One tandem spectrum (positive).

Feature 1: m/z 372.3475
strong (>30%): 283.263 [C18H35O2+ (C4H11NO lost)] 372.348 [C22H46NO3+ precursor]
weak (<5%): 61.890 145.168 151.154 235.036 336.958
Result: Ion formula probably C22H46NO3+. Estimated probability 0.87.

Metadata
Organism or sample type: Homo sapiens
Mass spectrometer: Thermo Q Exactive Orbitrap
This injection: method: positive polarity, reversed-phase C18; extract: butanol-methanol (1:1); strain: LNCaP AI; material: LNCaP AI cells; chromatography: Reversed phase; Acquity CSH C18 (100 x 2.1mm, 1.7um)
Project: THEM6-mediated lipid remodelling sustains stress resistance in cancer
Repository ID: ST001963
